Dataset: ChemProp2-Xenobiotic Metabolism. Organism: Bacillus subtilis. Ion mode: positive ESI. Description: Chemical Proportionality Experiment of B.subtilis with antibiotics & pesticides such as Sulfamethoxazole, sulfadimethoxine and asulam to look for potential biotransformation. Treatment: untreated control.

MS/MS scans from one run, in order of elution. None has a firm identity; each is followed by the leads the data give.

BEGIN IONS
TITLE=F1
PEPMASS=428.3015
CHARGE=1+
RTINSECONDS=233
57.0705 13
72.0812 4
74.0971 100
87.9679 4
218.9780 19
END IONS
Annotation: Best ion formula, uncertain: C23H42NO6+. A better scan would help confirm this. Estimated probability 0.90.

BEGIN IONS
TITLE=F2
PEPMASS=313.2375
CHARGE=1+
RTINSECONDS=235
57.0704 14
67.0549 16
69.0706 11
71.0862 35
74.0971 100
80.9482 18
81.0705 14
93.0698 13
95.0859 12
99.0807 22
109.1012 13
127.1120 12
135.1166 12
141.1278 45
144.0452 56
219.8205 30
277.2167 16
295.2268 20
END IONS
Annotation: Precursor loses H2O to 295.2268, 2 H2O to 277.2167. Likely formula C18H32O4 ([M+H]+, ion C18H33O4+). Estimated probability 0.73.

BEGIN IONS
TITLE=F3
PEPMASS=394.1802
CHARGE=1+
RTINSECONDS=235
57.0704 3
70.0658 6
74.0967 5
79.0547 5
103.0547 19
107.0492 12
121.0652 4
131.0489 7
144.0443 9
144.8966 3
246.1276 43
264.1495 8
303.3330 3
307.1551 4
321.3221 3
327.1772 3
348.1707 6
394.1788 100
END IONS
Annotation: Low-mass fragments fit 144.0443 C9H6NO+, 107.0492 C7H7O+, 103.0547 C8H7+.

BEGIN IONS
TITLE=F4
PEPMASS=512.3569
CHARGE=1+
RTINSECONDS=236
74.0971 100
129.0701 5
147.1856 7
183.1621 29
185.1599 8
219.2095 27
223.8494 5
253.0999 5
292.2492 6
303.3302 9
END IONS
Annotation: Low-mass fragments fit 129.0701 C10H9+, 74.0971 C4H12N+.

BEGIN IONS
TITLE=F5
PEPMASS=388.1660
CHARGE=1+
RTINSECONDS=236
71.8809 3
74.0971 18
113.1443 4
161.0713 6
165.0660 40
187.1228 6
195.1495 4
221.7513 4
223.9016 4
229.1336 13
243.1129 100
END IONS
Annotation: Best ion formula, uncertain: C23H22N3O3+. Estimated probability 0.52.

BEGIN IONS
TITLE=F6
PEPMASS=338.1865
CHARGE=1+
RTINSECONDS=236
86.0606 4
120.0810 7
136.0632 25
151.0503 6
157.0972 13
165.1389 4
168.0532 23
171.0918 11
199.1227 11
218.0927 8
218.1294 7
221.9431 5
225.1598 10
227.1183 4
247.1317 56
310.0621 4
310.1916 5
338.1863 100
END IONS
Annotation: Best ion formula, uncertain: C20H24N3O2+. Estimated probability 0.85.

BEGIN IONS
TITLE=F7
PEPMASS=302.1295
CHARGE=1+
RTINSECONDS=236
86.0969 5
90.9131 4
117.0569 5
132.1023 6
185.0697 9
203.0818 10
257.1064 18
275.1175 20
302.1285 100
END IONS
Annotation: Low-mass fragments fit 86.0969 C5H12N+. Commonly read as 86.0969 (leucine or isoleucine immonium), though other structures fit.

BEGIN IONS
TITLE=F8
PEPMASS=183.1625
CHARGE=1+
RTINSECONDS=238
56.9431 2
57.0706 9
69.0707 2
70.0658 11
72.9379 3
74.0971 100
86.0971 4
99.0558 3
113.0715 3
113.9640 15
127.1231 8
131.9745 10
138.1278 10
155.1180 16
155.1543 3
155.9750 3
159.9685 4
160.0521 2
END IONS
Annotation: Low-mass fragments fit 138.1278 C9H16N+, 127.1231 C7H15N2+, 70.0658 C4H8N+.

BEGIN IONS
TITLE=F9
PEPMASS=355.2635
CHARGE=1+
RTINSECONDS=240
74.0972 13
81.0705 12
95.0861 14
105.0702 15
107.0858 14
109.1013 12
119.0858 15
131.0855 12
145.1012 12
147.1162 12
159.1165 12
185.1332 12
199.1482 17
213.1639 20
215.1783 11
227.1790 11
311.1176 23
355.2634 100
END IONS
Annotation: Likely formula C24H38O4 ([M+H-2H2O]+, ion C24H35O2+). Class: Steroids and steroid derivatives. Estimated probability 1.00.
Candidates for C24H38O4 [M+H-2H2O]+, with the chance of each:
  Apocholic acid, CC(CCC(=O)O)C1CCC2=C3CCC4CC(O)CCC4(C)C3CC(O)C21C: 0.30
  7alpha,12alpha-Dihydroxy-5beta-chol-3-en-24-oic Acid, CC(CCC(=O)O)C1CCC2C3C(O)CC4C=CCCC4(C)C3CC(O)C12C: 0.13
  none of these: 0.57

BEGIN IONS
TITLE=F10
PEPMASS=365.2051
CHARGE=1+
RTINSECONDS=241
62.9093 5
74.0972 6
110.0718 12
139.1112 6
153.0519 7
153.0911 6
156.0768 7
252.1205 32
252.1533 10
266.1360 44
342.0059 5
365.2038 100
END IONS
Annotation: Likely formula C17H30N2O5 ([M+Na]+, ion C17H30N2NaO5+). Class: Carboxylic acids and derivatives. Estimated probability 0.84.
Candidates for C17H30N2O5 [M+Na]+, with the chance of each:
  CC(C)CC(=O)C(=O)NC(CC(C)C)C(=O)NC(C(=O)O)C(C)C (in silico): 0.06
  CCC(C)C(NC(=O)C(=O)CC(C)C)C(=O)NC(C(=O)O)C(C)C (in silico): 0.06
  CCC(C)C(=O)C(=O)NC(CC(C)C)C(=O)NC(C(=O)O)C(C)C (in silico): 0.03
  none of these: 0.85

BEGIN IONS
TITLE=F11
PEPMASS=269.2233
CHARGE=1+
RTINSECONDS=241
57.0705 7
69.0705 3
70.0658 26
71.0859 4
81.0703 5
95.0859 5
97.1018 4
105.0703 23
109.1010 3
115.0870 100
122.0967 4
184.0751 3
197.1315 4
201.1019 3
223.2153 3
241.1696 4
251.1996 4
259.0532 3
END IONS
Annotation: Peaks explained: 115.0870 C5H11N2O+, 105.0703 C8H9+, 70.0658 C4H8N+, 57.0705 C4H9+. Best ion formula, uncertain: C15H29N2O2+. Estimated probability 0.66.

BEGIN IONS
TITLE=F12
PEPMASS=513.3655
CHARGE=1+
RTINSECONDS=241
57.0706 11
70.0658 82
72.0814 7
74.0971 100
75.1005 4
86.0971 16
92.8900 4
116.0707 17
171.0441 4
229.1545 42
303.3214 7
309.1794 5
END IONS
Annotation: Low-mass fragments fit 116.0707 C5H10NO2+, 86.0971 C5H12N+, 72.0814 C4H10N+. Commonly read as 86.0971 (leucine or isoleucine immonium), though other structures fit.

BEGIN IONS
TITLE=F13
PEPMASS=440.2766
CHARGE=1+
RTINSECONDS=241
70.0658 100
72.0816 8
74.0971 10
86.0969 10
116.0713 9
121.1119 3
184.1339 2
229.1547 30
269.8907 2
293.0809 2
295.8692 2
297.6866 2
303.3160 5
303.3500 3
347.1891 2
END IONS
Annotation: Likely formula C22H37N3O6 ([M+H]+, ion C22H38N3O6+). Estimated probability 0.82.

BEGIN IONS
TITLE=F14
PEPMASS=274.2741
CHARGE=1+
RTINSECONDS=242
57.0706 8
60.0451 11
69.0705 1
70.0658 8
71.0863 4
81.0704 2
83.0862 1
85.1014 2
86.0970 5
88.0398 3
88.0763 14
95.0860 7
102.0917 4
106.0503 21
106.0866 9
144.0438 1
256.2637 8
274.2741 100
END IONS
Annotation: Precursor loses H2O to 256.2637. The ion is C16H36NO2+. Class: Fatty Acyls. Estimated probability 1.00.

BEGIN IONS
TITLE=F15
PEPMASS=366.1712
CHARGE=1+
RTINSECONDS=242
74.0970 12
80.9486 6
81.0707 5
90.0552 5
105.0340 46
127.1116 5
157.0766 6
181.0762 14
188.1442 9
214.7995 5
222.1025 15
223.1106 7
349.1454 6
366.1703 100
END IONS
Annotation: Precursor loses NH3 to 349.1454. Best ion formula, uncertain: C22H24NO4+. Estimated probability 0.63.

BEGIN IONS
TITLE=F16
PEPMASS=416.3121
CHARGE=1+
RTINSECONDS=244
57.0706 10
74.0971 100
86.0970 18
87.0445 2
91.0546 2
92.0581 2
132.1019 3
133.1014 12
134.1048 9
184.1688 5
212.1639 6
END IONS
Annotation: Low-mass fragments fit 133.1014 C10H13+, 86.0970 C5H12N+. Commonly read as 86.0970 (leucine or isoleucine immonium), though other structures fit.

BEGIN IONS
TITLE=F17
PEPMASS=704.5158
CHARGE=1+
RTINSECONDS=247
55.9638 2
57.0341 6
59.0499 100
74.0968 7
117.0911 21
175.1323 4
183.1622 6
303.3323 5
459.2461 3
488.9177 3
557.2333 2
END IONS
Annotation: Fragments: 117.0911 C6H13O2+, 59.0499 C3H7O+, 57.0341 C3H5O+. Likely formula C34H70O13 ([M+NH4]+, ion C34H74NO13+). Class: Organooxygen compounds. Estimated probability 0.76.

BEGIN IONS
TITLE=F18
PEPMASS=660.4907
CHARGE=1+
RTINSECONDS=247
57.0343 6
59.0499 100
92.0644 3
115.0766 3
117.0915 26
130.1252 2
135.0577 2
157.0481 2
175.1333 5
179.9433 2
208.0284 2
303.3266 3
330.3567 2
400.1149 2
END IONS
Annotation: Assigned ions: 117.0915 C6H13O2+, 59.0499 C3H7O+. Best ion formula, uncertain: C32H70NO12+. Estimated probability 0.66.
Candidates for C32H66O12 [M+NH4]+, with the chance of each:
  CC(O)COC(C)COC(C)COC(C)COC(C)COC(C)COC(C)COC(C)COC(C)COC(C)COCCO (in silico): 0.10
  CCOCC(O)COC(C)COC(C)COC(C)COC(C)COC(C)COC(C)COC(C)COC(C)COC(C)CO: 0.08
  CC(CO)OCC(C)OCC(C)OCC(C)OCC(C)OCC(C)OCC(C)OCC(C)OCC(C)OCC(C)OCCO (in silico): 0.04
  none of these: 0.78

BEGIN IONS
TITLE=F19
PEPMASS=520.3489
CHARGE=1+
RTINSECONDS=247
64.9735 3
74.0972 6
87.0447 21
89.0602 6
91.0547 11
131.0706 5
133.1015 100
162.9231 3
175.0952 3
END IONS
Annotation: Best ion formula, uncertain: C26H50NO9+. Estimated probability 0.68.

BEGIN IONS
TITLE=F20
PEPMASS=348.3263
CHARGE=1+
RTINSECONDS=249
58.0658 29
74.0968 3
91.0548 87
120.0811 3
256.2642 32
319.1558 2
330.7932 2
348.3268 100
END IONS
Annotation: Likely formula C23H42NO ([M]+, ion C23H42NO+). Class: Benzene and substituted derivatives. Estimated probability 0.87.
Candidates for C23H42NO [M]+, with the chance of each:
  CCCCCCCCCCCCC(O)C[N+](C)(C)Cc1ccccc1 (in silico): 0.16
  none of these: 0.84

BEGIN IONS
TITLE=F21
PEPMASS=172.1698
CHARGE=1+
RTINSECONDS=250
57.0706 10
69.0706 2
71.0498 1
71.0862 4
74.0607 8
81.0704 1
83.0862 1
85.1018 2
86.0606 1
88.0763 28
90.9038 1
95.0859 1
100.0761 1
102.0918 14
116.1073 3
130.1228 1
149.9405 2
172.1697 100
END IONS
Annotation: Precursor loses C4H8 to 116.1073. Likely Decanamide, CCCCCCCCCC(N)=O (C10H21NO, [M+H]+). Class: Fatty Acyls. Estimated probability 0.74.
Candidates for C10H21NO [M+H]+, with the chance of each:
  Decanamide, CCCCCCCCCC(N)=O: 0.74
  none of these: 0.26

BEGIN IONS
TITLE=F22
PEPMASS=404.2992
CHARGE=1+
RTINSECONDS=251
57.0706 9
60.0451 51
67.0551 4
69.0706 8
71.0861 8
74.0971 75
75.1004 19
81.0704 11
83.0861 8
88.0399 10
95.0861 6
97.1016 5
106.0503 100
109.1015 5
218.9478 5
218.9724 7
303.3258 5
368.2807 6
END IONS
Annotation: [M+H]+ of C21H41NO6; a weak lead is 2-(9,10-dihydroxyoctadecanoylamino)-3-hydroxypropanoic acid, CCCCCCCCC(O)C(O)CCCCCCCC(=O)NC(CO)C(=O)O or something close to it. Class: Carboxylic acids and derivatives. Estimated probability 0.52.
Candidates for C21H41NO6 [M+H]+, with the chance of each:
  2-(9,10-dihydroxyoctadecanoylamino)-3-hydroxypropanoic acid, CCCCCCCCC(O)C(O)CCCCCCCC(=O)NC(CO)C(=O)O: 0.52
  none of these: 0.48

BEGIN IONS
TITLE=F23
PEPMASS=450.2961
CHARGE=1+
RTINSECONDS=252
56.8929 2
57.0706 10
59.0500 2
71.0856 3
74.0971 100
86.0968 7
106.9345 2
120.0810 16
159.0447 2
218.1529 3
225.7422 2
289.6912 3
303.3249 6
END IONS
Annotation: Low-mass fragments fit 120.0810 C8H10N+, 86.0968 C5H12N+. Commonly read as 120.0810 (phenylalanine immonium), though other structures fit.

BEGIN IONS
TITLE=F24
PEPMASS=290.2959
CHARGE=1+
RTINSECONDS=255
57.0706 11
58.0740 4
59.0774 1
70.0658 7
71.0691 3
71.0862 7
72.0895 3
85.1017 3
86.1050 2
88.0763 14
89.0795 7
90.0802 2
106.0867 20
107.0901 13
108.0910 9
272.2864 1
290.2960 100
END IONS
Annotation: Low-mass fragments fit 88.0763 C4H10NO+, 85.1017 C6H13+.

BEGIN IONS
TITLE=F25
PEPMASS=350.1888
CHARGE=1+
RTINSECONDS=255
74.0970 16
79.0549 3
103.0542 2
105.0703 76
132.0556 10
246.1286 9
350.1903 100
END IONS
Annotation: Low-mass fragments fit 132.0556 C7H6N3+, 105.0703 C8H9+, 74.0970 C4H12N+.
